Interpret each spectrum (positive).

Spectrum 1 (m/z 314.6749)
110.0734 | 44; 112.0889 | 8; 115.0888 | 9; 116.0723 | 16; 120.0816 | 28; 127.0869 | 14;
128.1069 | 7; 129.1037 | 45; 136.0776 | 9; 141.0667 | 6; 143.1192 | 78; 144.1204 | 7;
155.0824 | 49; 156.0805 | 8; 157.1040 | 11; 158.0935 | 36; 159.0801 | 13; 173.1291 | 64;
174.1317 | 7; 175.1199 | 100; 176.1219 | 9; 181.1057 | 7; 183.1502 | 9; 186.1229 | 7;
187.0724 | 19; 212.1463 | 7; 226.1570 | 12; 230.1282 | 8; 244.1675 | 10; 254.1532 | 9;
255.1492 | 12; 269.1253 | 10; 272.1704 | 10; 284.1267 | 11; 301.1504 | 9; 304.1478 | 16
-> No annotation. Elutes at 3.6 min.

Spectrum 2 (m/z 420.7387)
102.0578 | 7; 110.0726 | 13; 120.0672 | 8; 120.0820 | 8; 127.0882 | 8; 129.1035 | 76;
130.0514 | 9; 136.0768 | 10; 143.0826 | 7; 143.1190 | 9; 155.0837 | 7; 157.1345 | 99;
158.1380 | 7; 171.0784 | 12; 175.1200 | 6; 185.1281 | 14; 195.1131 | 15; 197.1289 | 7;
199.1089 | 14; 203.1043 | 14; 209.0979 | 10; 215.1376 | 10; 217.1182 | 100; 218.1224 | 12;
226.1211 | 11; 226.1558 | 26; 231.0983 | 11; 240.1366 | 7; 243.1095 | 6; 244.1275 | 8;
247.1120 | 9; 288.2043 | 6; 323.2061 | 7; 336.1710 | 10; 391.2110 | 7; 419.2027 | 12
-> Small ions: 157.1345 C8H17N2O+, 143.1190 C7H15N2O+, 136.0768 C8H10NO+, 120.0820 C8H10N+. Elutes at 3.6 min.

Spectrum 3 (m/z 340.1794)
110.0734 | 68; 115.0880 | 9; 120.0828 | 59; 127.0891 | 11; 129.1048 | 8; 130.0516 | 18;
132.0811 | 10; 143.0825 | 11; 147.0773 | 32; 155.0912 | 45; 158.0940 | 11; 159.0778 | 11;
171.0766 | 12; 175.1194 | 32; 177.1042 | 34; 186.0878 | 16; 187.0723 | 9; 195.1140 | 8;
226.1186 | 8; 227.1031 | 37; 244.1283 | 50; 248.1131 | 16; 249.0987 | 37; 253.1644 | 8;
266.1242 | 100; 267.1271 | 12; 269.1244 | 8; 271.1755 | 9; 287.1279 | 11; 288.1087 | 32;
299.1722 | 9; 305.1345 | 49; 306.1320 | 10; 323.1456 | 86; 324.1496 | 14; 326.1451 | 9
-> Small ions: 132.0811 C9H10N+. Elutes at 3.4 min.

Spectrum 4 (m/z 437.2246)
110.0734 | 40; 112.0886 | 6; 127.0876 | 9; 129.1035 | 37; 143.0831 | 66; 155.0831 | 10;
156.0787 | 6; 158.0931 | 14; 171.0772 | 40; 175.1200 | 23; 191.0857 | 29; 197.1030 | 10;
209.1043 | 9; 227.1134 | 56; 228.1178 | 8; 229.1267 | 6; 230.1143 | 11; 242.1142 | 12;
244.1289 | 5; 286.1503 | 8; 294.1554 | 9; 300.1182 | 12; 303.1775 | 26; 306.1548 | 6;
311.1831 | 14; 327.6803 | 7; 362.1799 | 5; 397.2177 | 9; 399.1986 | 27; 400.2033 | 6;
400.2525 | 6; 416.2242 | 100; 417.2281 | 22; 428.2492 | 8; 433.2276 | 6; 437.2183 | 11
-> Small ions: 171.0772 C7H11N2O3+, 129.1035 C6H13N2O+, 127.0876 C6H11N2O+. Elutes at 3.5 min.

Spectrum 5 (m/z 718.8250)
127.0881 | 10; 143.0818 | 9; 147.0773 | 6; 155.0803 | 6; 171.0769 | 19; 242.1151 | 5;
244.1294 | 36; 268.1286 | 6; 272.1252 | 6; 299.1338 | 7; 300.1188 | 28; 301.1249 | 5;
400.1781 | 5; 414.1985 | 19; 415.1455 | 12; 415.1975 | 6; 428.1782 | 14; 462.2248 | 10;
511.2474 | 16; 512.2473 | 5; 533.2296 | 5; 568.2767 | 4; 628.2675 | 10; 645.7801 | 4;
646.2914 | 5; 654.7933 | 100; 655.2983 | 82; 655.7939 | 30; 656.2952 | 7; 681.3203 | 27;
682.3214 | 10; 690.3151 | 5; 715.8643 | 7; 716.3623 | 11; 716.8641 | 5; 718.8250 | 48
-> Small ions: 171.0769 C7H11N2O3+, 147.0773 C5H11N2O3+, 143.0818 C6H11N2O2+. Elutes at 3.4 min.

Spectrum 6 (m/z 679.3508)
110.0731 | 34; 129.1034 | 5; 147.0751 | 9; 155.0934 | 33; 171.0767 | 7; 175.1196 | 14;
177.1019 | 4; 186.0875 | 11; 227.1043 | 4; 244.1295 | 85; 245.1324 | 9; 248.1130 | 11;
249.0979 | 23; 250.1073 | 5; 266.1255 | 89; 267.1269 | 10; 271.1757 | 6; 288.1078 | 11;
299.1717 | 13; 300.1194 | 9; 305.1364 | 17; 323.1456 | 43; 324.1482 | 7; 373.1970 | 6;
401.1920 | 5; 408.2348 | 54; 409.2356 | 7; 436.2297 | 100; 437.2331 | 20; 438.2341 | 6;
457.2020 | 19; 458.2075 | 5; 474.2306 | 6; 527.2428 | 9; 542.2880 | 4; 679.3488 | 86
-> Small ions: 171.0767 C7H11N2O3+, 155.0934 C6H11N4O+, 129.1034 C6H13N2O+. Elutes at 3.5 min.

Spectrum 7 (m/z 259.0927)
98.0625 | 10; 102.0575 | 32; 103.0573 | 20; 107.0515 | 22; 110.0733 | 66; 111.0732 | 10;
112.0882 | 25; 115.0878 | 10 [C5H11N2O+]; 120.0825 | 40; 127.0893 | 9; 129.1026 | 28 [C6H13N2O+]; 130.0512 | 100 [C5H8NO3+];
131.0534 | 18; 136.0762 | 31 [C8H10NO+]; 137.0824 | 12; 147.1129 | 9; 148.0611 | 25 [C5H10NO4+]; 149.0688 | 14;
155.0941 | 16; 156.0772 | 14; 158.0945 | 11; 159.0912 | 9; 168.0842 | 7; 170.0581 | 9;
175.1197 | 19; 177.0680 | 9; 177.1018 | 8; 181.1369 | 7; 183.1164 | 8; 185.0997 | 8;
194.1278 | 10; 197.0980 | 19; 207.1272 | 7; 213.0817 | 15; 215.1435 | 11; 257.1735 | 7
-> Composition C10H15N2O6+; not identified further. This scan alone may not settle the call. Confidence 0.90. Elutes at 3.3 min.

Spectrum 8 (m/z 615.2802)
110.0729 | 25; 120.0836 | 27 [C5H14NS+]; 127.0878 | 67 [C6H11N2O+]; 129.1042 | 71; 143.0826 | 36 [C6H11N2O2+]; 145.0977 | 22 [C6H13N2O2+];
155.0818 | 100 [C7H11N2O2+]; 156.0794 | 21; 171.0766 | 99 [C7H11N2O3+]; 173.0933 | 33 [C7H13N2O3+]; 183.1498 | 49 [C10H19N2O+]; 185.0939 | 21;
187.1081 | 73 [C8H15N2O3+]; 199.1081 | 23 [C9H15N2O3+]; 203.1040 | 26; 217.1176 | 91; 226.1178 | 28; 226.1573 | 23;
227.1061 | 22; 228.0969 | 22; 235.1198 | 25 [C11H15N4O2+]; 240.1328 | 30; 242.1153 | 31 [C10H16N3O4+]; 244.1291 | 68;
244.1657 | 35 [C11H22N3O3+]; 247.1114 | 35 [C10H19N2O3S+]; 260.1222 | 22; 268.1307 | 42 [C12H18N3O4+]; 302.1373 | 23; 314.1715 | 78 [C14H24N3O5+];
315.1694 | 24; 325.1493 | 24; 357.1776 | 42 [C15H25N4O6+]; 412.2194 | 26; 612.3209 | 35; 613.3278 | 29
-> C26H43N6O9S+; most likely C26H42N6O9S as [M+H]+. No structure assigned. Likely class: Polypeptides. This scan alone may not settle the call. Confidence 0.84. Elutes at 3.8 min.
Structure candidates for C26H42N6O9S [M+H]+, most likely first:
- CSCCC(NC(=O)C1CCCN1C(=O)C(CCC(=O)O)NC(=O)C(CCCCN)NC(=O)C1CCC(=O)N1)C(=O)O (in silico): 0.16
- other: 0.84

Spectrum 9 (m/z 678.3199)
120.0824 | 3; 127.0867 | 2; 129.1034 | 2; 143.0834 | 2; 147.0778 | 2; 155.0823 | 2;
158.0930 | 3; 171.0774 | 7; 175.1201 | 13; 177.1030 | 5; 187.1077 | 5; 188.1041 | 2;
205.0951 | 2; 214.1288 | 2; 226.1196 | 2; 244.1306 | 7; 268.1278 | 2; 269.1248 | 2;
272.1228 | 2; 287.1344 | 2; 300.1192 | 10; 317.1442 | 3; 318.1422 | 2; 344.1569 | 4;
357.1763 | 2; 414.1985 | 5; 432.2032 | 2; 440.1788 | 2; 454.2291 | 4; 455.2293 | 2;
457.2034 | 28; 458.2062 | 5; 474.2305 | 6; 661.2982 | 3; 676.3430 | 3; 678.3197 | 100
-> Small ions: 158.0930 C6H12N3O2+, 155.0823 C7H11N2O2+, 129.1034 C6H13N2O+. Elutes at 3.5 min.

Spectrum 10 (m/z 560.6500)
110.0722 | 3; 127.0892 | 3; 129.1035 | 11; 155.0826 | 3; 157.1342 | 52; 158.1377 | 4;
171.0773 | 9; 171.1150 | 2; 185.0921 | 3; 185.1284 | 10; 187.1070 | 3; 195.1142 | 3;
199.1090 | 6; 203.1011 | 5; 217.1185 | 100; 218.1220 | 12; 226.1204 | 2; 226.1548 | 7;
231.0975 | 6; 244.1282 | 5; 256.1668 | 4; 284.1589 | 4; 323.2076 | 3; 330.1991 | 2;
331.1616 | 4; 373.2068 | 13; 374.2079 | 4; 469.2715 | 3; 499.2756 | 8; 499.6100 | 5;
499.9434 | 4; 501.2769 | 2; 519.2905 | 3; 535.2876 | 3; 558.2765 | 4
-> Small ions: 171.0773 C7H11N2O3+, 157.1342 C8H17N2O+. Elutes at 3.6 min.

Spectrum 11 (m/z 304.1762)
98.0626 | 9; 120.0823 | 9; 130.0662 | 2; 172.1123 | 6 [C12H14N+]; 175.0869 | 9 [C10H11N2O+]; 200.1074 | 17 [C13H14NO+];
201.1110 | 2; 217.1337 | 53 [C13H17N2O+]; 218.1367 | 8; 244.1444 | 4; 245.1285 | 100 [C14H17N2O2+]; 246.1311 | 17;
287.1487 | 6; 304.1766 | 18 [C15H22N5O2+ (precursor)]
-> [M+H]+ of C15H21N5O2; probably N=C(N)NCCCC1NC(=O)C(Cc2ccccc2)NC1=O or a near isomer. Likely class: Carboxylic acids and derivatives. Confidence 0.75. Elutes at 3.4 min.
Structure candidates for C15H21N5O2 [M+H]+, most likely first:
- N=C(N)NCCCC1NC(=O)C(Cc2ccccc2)NC1=O: 0.75
- other: 0.25

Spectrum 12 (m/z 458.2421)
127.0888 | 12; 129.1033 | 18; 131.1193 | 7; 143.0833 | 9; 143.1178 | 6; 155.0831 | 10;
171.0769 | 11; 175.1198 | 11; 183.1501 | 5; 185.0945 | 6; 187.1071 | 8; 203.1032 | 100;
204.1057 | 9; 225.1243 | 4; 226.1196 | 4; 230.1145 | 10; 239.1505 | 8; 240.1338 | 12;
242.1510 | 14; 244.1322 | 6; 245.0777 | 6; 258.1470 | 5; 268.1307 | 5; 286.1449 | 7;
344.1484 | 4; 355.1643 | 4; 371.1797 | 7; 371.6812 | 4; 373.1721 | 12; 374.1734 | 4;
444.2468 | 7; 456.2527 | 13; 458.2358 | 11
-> Small ions: 171.0769 C7H11N2O3+, 129.1033 C6H13N2O+. Elutes at 3.6 min.

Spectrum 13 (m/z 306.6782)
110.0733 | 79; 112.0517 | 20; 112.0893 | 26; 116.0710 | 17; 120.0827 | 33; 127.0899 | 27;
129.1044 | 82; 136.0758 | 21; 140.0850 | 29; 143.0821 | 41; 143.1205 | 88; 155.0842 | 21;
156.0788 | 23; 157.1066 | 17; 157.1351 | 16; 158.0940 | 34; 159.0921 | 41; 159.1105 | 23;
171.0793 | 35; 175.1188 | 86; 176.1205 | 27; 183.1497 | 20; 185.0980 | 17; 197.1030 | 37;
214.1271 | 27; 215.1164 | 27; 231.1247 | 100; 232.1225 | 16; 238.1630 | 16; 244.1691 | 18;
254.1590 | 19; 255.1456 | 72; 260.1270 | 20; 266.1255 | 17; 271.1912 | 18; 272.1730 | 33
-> Unassigned. Elutes at 3.3 min.

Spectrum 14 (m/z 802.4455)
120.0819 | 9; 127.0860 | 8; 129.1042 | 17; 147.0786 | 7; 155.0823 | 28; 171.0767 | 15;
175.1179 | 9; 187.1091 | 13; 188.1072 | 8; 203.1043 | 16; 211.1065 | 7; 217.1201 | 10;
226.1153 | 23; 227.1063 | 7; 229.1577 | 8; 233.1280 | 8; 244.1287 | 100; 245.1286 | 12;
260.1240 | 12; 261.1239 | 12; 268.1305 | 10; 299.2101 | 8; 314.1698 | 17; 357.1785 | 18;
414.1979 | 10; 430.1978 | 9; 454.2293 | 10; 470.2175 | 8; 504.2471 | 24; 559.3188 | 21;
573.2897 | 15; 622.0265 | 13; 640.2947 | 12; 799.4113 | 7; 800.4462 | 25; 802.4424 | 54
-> Small ions: 171.0767 C7H11N2O3+, 155.0823 C7H11N2O2+, 120.0819 C8H10N+. Elutes at 3.8 min.

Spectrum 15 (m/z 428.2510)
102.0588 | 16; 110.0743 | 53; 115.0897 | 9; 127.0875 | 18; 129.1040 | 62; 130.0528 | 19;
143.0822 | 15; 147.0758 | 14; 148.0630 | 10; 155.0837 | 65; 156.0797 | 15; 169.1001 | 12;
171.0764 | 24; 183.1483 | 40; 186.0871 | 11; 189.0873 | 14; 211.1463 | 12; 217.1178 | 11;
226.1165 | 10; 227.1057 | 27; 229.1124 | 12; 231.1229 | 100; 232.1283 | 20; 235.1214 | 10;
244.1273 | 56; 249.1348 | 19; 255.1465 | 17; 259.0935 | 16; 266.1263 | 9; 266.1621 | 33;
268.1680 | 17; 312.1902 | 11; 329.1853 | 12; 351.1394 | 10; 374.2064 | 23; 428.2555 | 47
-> Small ions: 171.0764 C7H11N2O3+, 143.0822 C6H11N2O2+, 127.0875 C6H11N2O+. Elutes at 3.3 min.

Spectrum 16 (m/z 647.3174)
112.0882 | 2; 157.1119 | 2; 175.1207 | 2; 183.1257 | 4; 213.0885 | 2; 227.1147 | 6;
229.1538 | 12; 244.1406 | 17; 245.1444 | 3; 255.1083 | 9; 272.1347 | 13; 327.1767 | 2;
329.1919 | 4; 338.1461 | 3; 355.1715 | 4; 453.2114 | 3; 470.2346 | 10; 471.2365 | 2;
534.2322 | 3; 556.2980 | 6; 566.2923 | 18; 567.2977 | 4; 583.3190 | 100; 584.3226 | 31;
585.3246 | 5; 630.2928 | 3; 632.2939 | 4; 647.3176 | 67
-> Tentative composition C26H47N8O9S+. Elutes at 3.4 min.

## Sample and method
Source: Cutibacterium acnes
MS platform: maXis
Study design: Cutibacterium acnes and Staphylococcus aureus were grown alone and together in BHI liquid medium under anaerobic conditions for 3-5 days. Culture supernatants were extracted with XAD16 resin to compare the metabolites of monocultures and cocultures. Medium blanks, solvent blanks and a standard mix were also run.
Sample metadata: method: C18 reversed phase, ESI positive, maXis Q-TOF; treatment: monoculture; strain: KPA171202; setting: anaerobic culture; material: culture supernatant XAD16 extract; medium: BHI liquid medium
Data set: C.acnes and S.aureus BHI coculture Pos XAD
